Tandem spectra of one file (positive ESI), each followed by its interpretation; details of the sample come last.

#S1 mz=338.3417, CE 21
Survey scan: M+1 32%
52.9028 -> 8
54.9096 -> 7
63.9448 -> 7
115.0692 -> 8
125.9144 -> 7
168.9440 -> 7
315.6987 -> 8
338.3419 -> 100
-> Best ion formula, uncertain: C22H44NO+. This scan alone may not settle the call. Retention time: 28.4 min.

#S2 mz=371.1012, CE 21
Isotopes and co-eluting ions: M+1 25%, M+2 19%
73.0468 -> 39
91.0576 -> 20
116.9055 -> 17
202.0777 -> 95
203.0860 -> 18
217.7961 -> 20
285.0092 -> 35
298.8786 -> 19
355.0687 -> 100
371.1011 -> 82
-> Likely siloxane background ion. This scan alone may not settle the call. Retention time: 28.3 min.

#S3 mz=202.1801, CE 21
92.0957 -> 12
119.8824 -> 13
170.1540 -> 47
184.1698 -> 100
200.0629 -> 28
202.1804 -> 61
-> Ion C11H24NO2+, likely [M+H]+ of C11H23NO2; structure open. Retention time: 28.3 min.
Structure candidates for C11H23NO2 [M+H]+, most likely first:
  11-aminoundecanoicacid, NCCCCCCCCCCC(=O)O (30%)
  none of these (70%)
Peak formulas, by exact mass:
  m/z 202.1804 C11H24NO2+ (precursor)
  m/z 184.1698 C11H22NO+
  m/z 170.1540 C10H20NO+

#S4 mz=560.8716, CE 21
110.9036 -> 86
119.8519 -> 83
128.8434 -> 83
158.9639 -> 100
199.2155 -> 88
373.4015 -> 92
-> Likely inorganic or metal-containing ion. Retention time: 28.4 min.

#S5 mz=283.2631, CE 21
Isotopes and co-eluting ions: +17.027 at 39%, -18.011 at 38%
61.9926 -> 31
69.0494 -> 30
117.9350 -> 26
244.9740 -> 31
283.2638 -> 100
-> Best ion formula, uncertain: C18H35O2+. Retention time: 28.3 min.

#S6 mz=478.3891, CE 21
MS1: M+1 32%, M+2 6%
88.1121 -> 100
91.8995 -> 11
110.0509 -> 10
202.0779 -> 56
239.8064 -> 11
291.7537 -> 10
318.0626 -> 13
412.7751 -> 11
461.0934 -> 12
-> Best ion formula, uncertain: C29H52NO4+. Retention time: 28.3 min.

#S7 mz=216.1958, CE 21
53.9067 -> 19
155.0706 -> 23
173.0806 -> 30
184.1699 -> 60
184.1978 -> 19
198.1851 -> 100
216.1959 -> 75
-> Ion C12H26NO2+, likely [M+H]+ of C12H25NO2; structure open. This scan alone may not settle the call. Retention time: 28.3 min.
Peak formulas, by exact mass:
  m/z 216.1959 C12H26NO2+ (precursor)
  m/z 198.1851 C12H24NO+
  m/z 184.1699 C11H22NO+

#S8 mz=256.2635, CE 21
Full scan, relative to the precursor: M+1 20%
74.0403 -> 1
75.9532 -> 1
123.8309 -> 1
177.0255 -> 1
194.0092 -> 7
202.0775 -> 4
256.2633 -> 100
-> Best ion formula, uncertain: C16H34NO+. May be an in-source fragment. Retention time: 28.3 min.

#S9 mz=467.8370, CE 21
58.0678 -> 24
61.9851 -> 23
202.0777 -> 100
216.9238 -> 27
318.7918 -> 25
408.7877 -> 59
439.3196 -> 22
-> Likely inorganic or metal-containing ion. This scan alone may not settle the call. Retention time: 28.3 min.

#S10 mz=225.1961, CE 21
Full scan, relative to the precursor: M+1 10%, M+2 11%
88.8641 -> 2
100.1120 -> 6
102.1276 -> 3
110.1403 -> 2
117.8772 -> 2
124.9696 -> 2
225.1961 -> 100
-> Best ion formula, uncertain: C13H25N2O+. Retention time: 28.4 min.
Structure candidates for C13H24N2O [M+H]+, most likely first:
  Dicyclohexylurea, O=C(NC1CCCCC1)NC1CCCCC1 (11%)
  none of these (89%)
Peak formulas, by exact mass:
  m/z 225.1961 C13H25N2O+ (precursor)
  m/z 102.1276 C6H16N+
  m/z 100.1120 C6H14N+

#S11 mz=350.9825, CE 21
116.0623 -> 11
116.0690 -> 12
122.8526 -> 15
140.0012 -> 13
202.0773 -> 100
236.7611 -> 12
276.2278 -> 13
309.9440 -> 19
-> Likely inorganic or metal-containing ion. This scan alone may not settle the call. Retention time: 28.3 min.

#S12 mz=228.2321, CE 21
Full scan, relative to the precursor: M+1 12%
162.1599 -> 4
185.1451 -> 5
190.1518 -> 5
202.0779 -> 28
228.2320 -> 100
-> Best ion formula, uncertain: C14H30NO+. This scan alone may not settle the call. Retention time: 28.4 min.

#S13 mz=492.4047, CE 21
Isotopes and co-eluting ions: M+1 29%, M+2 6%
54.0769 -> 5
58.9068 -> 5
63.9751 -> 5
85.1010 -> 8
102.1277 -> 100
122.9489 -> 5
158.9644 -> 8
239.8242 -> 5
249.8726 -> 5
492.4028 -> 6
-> [M+H]+ of C30H53NO4; a weak lead is CCCCCCNC(=O)CCC(C)C1CCC2C3C(O)CC4CC(O)CCC4(C)C3CC(O)C12C or something close to it. This scan alone may not settle the call. Retention time: 28.4 min.
Structure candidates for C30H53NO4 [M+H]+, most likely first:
  CCCCCCNC(=O)CCC(C)C1CCC2C3C(O)CC4CC(O)CCC4(C)C3CC(O)C12C (36%)
  CCCCCCNC(=O)CCC(C)C1CCC2C3C(O)C(O)C4CC(O)CCC4(C)C3CCC12C (in silico) (5%)
  none of these (59%)
Peak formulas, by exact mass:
  m/z 492.4028 C30H54NO4+ (precursor)
  m/z 102.1277 C6H16N+
  m/z 85.1010 C6H13+

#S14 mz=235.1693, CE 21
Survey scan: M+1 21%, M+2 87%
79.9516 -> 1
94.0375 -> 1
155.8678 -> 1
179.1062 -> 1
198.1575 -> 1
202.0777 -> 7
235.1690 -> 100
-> Best ion formula, uncertain: C15H23O2+. This scan alone may not settle the call. Retention time: 28.3 min.

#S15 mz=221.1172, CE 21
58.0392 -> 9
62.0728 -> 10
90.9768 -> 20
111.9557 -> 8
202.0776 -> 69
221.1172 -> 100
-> Best ion formula, uncertain: C13H17O3+. May be an in-source fragment. The spectrum may be mixed. Retention time: 28.3 min.

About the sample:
Species: Homo sapiens; human cytomegalovirus
Instrument: Thermo Orbitrap Exploris 240
Treatment: HCMV infection with vehicle (water)
Material: cultured primary fibroblast cells
Time: 72 hours post infection
Strain: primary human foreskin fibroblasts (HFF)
Method: positive mode, reversed phase C18
Sample: dna synthesis inhibtor: H20 Time
Data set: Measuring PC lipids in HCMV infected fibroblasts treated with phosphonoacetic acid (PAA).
